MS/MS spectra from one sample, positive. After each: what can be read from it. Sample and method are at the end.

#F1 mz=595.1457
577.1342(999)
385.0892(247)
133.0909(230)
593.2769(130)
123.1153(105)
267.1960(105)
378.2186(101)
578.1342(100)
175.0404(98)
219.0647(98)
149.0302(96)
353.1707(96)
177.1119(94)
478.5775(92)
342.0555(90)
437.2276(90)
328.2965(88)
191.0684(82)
Ion formula probably C30H27O13+. This scan alone may not settle the call. Confidence 0.77. Retention 6.1 min.
Assigned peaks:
577.1342 C30H25O12+ (H2O lost)
385.0892 C20H17O8+
219.0647 C12H11O4+

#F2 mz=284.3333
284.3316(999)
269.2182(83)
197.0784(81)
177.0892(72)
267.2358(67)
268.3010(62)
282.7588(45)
Ion formula probably C19H42N+. This scan alone may not settle the call. Retention 6.1 min.

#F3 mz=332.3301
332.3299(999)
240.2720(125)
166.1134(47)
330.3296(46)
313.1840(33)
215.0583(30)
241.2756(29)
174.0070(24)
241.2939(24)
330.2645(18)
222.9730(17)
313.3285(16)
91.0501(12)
Ion formula C23H42N+; adduct and structure open. Retention 6.2 min.

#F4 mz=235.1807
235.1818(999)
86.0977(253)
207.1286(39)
Ion formula C14H23N2O+; adduct and structure open. This scan alone may not settle the call. Retention 6.4 min.

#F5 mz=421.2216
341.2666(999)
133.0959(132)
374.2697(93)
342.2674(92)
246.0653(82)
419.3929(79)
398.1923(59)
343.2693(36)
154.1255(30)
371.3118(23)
C18H38NaO7S+; most likely C18H38O7S as [M+Na]+. No structure assigned. Likely class: Organic sulfuric acids and derivatives. This scan alone may not settle the call. Confidence 0.90. Retention 6.0 min.
Assigned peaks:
341.2666 C18H38NaO4+ (SO3 lost)
Ranked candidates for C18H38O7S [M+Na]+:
2-[2-(2-dodecoxyethoxy)ethoxy]ethyl hydrogen sulfate, CCCCCCCCCCCCOCCOCCOCCOS(=O)(=O)O (0.37)
not listed (0.63)

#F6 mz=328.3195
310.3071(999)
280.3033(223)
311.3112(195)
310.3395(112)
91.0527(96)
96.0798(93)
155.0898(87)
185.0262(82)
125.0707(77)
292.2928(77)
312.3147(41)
Ion formula C20H42NO2+; adduct and structure open. This scan alone may not settle the call. Retention 6.0 min.

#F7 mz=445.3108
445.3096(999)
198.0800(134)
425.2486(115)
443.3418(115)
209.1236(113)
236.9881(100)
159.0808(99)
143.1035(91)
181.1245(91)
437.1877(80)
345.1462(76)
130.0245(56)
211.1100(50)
Ion formula probably C22H46NaO7+. This ion alone may not settle the call. Retention 5.9 min.

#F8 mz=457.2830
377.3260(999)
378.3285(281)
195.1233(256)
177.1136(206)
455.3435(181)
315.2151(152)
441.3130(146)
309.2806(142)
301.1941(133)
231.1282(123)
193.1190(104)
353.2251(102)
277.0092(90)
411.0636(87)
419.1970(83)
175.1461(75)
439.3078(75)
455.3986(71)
Ion formula probably C21H45O8S+. This scan alone may not settle the call. Retention 6.4 min.

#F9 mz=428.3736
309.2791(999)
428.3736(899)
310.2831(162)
Tentatively CCCCCCCCC=CCCCCCCCC(=O)OCC[N+](C)(CCO)CCO or a related isomer (C25H50NO4, [M]+). Confidence 0.59. Retention 6.2 min.
Assigned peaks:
428.3736 C25H50NO4+ (precursor)
309.2791 C20H37O2+ (C5H13NO2 lost)
Ranked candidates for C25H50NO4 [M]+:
CCCCCCCCC=CCCCCCCCC(=O)OCC[N+](C)(CCO)CCO (0.59)
not listed (0.41)

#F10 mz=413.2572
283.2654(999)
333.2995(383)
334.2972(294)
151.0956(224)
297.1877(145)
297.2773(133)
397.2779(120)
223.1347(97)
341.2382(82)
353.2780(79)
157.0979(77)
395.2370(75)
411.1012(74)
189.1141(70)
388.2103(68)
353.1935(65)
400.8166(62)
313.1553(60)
Ion formula C19H41O7S+; adduct and structure open. This scan alone may not settle the call. Retention 6.3 min.

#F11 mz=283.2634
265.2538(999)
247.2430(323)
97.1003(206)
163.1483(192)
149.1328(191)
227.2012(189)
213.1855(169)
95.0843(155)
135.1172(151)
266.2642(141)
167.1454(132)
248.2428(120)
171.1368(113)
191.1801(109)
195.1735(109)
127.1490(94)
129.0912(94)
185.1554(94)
C18H35O2+; most likely C18H34O2 as [M+H]+. No structure assigned. Likely class: Fatty Acyls. Confidence 0.85. Retention 6.4 min.
Assigned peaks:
265.2538 C18H33O+ (H2O lost)
247.2430 C18H31+ (2 H2O lost)
227.2012 C14H27O2+ (C4H8 lost)
213.1855 C13H25O2+ (C5H10 lost)
195.1735 C13H23O+ (C5H12O lost)
171.1368 C10H19O2+ (C8H16 lost)
149.1328 C11H17+ (C7H18O2 lost)
135.1172 C10H15+ (C8H20O2 lost)
129.0912 C7H13O2+ (C11H22 lost)
127.1490 C9H19+ (C9H16O2 lost)
97.1003 C7H13+ (C11H22O2 lost)
95.0843 C7H11+ (C11H24O2 lost)

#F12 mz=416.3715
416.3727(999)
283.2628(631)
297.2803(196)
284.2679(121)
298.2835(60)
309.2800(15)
Ion formula probably C24H50NO4+. Confidence 0.71. Retention 6.3 min.
Assigned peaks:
416.3727 C24H50NO4+ (precursor)
297.2803 C19H37O2+ (C5H13NO2 lost)
283.2628 C18H35O2+ (C6H15NO2 lost)

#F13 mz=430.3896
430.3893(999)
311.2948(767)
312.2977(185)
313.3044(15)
Tentatively bis(2-hydroxyethyl)-methyl-(2-octadecanoyloxyethyl)azanium, CCCCCCCCCCCCCCCCCC(=O)OCC[N+](C)(CCO)CCO or a related isomer (C25H52NO4, [M]+). Confidence 0.62. Retention 6.5 min.
Assigned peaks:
430.3893 C25H52NO4+ (precursor)
311.2948 C20H39O2+ (C5H13NO2 lost)
Ranked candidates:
bis(2-hydroxyethyl)-methyl-(2-octadecanoyloxyethyl)azanium, CCCCCCCCCCCCCCCCCC(=O)OCC[N+](C)(CCO)CCO as [M]+ (0.62)
2-(2-prop-2-enoxyethoxy)ethyl octadecanoate, C=CCOCCOCCOC(=O)CCCCCCCCCCCCCCCCC as [M+NH4]+ (0.04)
2-[2-[2-(methylamino)ethoxy]ethoxy]ethyl octadecanoate, CCCCCCCCCCCCCCCCCC(=O)OCCOCCOCCNC as [M+H]+ (0.03)
not listed (0.31)

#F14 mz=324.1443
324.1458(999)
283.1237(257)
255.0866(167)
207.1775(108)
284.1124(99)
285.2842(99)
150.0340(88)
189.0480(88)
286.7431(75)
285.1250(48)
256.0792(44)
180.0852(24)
Ion formula probably C17H18N5O2+. Retention 6.0 min.

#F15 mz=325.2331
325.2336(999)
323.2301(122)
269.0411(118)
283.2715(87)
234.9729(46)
Ion formula probably C17H34NaO4+. This scan alone may not settle the call. Retention 6.5 min.

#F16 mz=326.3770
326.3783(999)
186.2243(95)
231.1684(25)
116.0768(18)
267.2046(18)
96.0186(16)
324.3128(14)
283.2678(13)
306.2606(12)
Ion formula probably C22H48N+. Retention 6.4 min.

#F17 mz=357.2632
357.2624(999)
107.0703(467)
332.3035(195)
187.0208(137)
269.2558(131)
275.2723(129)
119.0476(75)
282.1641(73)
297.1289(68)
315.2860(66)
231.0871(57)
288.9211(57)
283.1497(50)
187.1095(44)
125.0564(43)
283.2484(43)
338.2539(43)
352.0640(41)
Ion formula probably C18H38NaO5+. This ion alone may not settle the call. Retention 5.9 min.

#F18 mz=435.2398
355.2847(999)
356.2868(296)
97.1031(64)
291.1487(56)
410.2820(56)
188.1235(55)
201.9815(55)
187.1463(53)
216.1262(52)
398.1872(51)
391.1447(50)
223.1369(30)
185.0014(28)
Ion formula C19H40NaO7S+; adduct and structure open. This ion alone may not settle the call. Retention 6.4 min.

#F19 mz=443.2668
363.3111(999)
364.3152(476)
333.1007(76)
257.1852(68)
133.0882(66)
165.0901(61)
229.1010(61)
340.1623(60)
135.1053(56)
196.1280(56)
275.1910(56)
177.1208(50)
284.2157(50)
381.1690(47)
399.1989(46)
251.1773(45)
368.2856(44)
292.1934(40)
Tentatively CCCCCCCCCCCCOCCOCCOCCOCCOS(=O)(=O)O or a related isomer (C20H42O8S, [M+H]+). This scan alone may not settle the call. Confidence 0.60. Retention 6.1 min.
Assigned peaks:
363.3111 C20H43O5+ (SO3 lost)
165.0901 C10H13O2+
Ranked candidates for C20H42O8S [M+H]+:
CCCCCCCCCCCCOCCOCCOCCOCCOS(=O)(=O)O (0.60)
not listed (0.40)

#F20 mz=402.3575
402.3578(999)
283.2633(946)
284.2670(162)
Likely 2-hexadecanoyloxyethyl-bis(2-hydroxyethyl)-methylazanium, CCCCCCCCCCCCCCCC(=O)OCC[N+](C)(CCO)CCO or a close isomer (C23H48NO4, [M]+). Confidence 0.70. Retention 6.0 min.
Assigned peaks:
402.3578 C23H48NO4+ (precursor)
283.2633 C18H35O2+ (C5H13NO2 lost)
Ranked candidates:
2-hexadecanoyloxyethyl-bis(2-hydroxyethyl)-methylazanium, CCCCCCCCCCCCCCCC(=O)OCC[N+](C)(CCO)CCO as [M]+ (0.70)
2-[2-[2-(methylamino)ethoxy]ethoxy]ethyl hexadecanoate, CCCCCCCCCCCCCCCC(=O)OCCOCCOCCNC as [M+H]+ (0.03)
not listed (0.27)

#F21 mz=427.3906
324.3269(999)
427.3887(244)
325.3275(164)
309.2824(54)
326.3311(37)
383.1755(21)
Tentatively carboxymethyl-dimethyl-[3-(octadecanoylamino)propyl]azanium, CCCCCCCCCCCCCCCCCC(=O)NCCC[N+](C)(C)CC(=O)[O-] or a related isomer (C25H50N2O3, [M+H]+). Confidence 0.68. Retention 6.4 min.
Assigned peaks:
427.3887 C25H51N2O3+ (precursor)
324.3269 C21H42NO+ (C4H9NO2 lost)
Ranked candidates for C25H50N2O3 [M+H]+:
carboxymethyl-dimethyl-[3-(octadecanoylamino)propyl]azanium, CCCCCCCCCCCCCCCCCC(=O)NCCC[N+](C)(C)CC(=O)[O-] (0.68)
CC(C)CCCCCCCCCCCCCCC(=O)NCCC[N+](C)(C)CC(=O)[O-] (0.06)
not listed (0.26)

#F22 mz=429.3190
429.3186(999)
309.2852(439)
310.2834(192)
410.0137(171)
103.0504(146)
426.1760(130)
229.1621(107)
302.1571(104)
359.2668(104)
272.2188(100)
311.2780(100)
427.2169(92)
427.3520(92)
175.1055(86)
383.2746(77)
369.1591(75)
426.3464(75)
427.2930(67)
Ion formula C22H46NaO6+; adduct and structure open. This ion alone may not settle the call. Retention 6.1 min.

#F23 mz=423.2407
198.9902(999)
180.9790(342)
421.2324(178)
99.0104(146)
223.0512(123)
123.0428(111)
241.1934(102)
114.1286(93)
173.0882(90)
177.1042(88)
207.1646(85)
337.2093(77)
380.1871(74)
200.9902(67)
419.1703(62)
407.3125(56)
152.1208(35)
Tentatively Docusate, CCCCC(CC)COC(=O)CC(C(=O)OCC(CC)CCCC)S(=O)(=O)O or a related isomer (C20H38O7S, [M+H]+). Likely class: Fatty Acyls. Confidence 0.63. Retention 6.1 min.
Assigned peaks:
241.1934 C18H25+ (C2H14O7S lost)
198.9902 C4H7O7S+
180.9790 C4H5O6S+
123.0428 C7H7O2+
Ranked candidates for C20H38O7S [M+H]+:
Docusate, CCCCC(CC)COC(=O)CC(C(=O)OCC(CC)CCCC)S(=O)(=O)O (0.43)
1,4-dioctoxy-1,4-dioxobutane-2-sulfonic acid, CCCCCCCCOC(=O)CC(C(=O)OCCCCCCCC)S(=O)(=O)O (0.10)
1,4-di(octan-3-yloxy)-1,4-dioxobutane-2-sulfonic acid, CCCCCC(CC)OC(=O)CC(C(=O)OC(CC)CCCCC)S(=O)(=O)O (0.03)
not listed (0.44)

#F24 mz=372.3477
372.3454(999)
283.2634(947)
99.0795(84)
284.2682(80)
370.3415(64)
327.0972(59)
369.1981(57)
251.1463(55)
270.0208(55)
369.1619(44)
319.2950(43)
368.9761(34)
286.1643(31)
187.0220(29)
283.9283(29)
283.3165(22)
Ion formula probably C22H46NO3+. Confidence 0.86. Retention 6.1 min.
Assigned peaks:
372.3454 C22H46NO3+ (precursor)
283.2634 C18H35O2+ (C4H11NO lost)
99.0795 C6H11O+

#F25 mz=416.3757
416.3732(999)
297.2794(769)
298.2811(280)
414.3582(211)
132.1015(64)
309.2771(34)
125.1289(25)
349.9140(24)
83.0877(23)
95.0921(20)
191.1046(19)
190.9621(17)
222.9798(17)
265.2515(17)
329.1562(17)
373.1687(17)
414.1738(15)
Ion formula probably C24H50NO4+. This scan alone may not settle the call. Confidence 0.75. Retention 6.2 min.
Assigned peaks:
416.3732 C24H50NO4+ (precursor)
297.2794 C19H37O2+ (C5H13NO2 lost)
132.1015 C6H14NO2+

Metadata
Sample origin: Homo sapiens
Instrument: maXis
Preparation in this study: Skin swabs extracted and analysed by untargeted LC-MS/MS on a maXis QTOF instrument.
Clinical group: healthy
Material: skin swab
Dataset: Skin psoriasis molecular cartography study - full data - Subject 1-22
